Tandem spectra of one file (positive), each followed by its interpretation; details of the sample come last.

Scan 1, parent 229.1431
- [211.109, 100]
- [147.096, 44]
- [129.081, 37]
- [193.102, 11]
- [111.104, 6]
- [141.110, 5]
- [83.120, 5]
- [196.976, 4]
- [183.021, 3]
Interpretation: Ion formula C12H21O4+; adduct and structure open. A better scan would help confirm this. Some main peaks are unassigned, so the spectrum may be mixed. It comes off at 19.3 min.

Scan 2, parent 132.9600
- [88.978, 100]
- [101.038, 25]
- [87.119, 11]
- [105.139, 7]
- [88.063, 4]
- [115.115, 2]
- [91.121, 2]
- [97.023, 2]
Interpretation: Reads as inorganic or metal-containing ion. A better scan would help confirm this. It comes off at 19.3 min.

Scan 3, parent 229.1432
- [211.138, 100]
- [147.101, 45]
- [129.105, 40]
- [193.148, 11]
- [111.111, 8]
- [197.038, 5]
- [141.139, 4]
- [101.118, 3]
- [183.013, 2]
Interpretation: Ion formula C12H21O4+; adduct and structure open. A better scan would help confirm this. Some main peaks are unassigned, so the spectrum may be mixed. It comes off at 19.3 min.

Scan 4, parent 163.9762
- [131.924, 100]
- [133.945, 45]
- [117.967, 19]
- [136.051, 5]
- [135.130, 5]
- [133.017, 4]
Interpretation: Reads as inorganic or metal-containing ion. A better scan would help confirm this. It comes off at 19.3 min.

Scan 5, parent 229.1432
- [211.132, 100] [C12H19O3+ (H2O lost)]
- [147.048, 42]
- [129.074, 37]
- [193.103, 12]
- [111.093, 7]
- [83.094, 6]
- [197.078, 5]
- [141.088, 4]
- [101.104, 2]
- [71.096, 2]
Interpretation: Tentative composition C12H21O4+. A better scan would help confirm this. It comes off at 19.3 min.

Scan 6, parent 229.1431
- [211.134, 100] [C12H19O3+ (H2O lost)]
- [147.074, 43]
- [129.069, 36] [C10H9+]
- [193.156, 11]
- [111.096, 7]
- [197.100, 6]
- [141.118, 4]
- [183.092, 3]
- [101.080, 3]
Interpretation: Tentative composition C12H21O4+. A better scan would help confirm this. It comes off at 19.3 min.

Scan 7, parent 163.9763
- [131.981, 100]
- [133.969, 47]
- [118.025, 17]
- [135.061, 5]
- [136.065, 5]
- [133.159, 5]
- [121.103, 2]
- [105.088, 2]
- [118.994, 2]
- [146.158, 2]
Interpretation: Reads as inorganic or metal-containing ion. A better scan would help confirm this. It comes off at 19.2 min.

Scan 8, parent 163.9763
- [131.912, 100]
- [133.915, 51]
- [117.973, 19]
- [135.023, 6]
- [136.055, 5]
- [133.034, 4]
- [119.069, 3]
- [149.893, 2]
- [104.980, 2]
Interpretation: Reads as inorganic or metal-containing ion. A better scan would help confirm this. It comes off at 19.3 min.

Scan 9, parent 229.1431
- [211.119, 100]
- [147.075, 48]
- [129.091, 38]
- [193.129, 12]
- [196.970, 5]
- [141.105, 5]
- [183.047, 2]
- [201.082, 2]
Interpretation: Tentative composition C12H21O4+. A better scan would help confirm this. Some main peaks are unassigned, so the spectrum may be mixed. It comes off at 19.2 min.

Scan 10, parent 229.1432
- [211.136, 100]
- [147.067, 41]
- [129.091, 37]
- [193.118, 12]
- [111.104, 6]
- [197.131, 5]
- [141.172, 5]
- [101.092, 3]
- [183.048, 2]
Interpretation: Tentative composition C12H21O4+. A better scan would help confirm this. It comes off at 19.4 min.

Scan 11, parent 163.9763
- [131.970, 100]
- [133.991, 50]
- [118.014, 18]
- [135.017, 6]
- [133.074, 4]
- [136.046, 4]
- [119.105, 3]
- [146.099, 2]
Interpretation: Reads as inorganic or metal-containing ion. A better scan would help confirm this. It comes off at 19.3 min.

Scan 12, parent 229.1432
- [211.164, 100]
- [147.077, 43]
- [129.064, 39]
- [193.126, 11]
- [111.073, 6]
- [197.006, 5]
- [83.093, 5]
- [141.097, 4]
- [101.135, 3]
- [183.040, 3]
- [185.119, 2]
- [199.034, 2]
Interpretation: Tentative composition C12H21O4+. A better scan would help confirm this. Some main peaks are unassigned, so the spectrum may be mixed. It comes off at 19.3 min.

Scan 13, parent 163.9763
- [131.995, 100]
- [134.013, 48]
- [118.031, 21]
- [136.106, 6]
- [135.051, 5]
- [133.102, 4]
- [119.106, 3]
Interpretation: Reads as inorganic or metal-containing ion. A better scan would help confirm this. It comes off at 19.3 min.

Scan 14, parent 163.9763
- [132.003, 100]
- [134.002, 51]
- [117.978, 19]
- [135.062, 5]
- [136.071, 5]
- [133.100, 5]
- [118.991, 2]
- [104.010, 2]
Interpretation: Reads as inorganic or metal-containing ion. A better scan would help confirm this. It comes off at 19.3 min.

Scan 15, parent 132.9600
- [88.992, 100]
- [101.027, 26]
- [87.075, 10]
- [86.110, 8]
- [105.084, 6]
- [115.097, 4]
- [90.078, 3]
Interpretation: Reads as inorganic or metal-containing ion. A better scan would help confirm this. It comes off at 19.3 min.

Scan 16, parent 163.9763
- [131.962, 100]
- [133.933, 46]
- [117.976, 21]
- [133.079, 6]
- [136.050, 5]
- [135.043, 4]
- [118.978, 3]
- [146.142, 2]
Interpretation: Reads as inorganic or metal-containing ion. A better scan would help confirm this. It comes off at 19.3 min.

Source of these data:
Sample origin: Homo sapiens
Instrument: LTQ Orbitrap Velos (Thermo Scientific)
Material: maternal plasma
Project: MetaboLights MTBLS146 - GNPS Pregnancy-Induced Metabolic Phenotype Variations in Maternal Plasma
Tags: Homo sapiens
MassIVE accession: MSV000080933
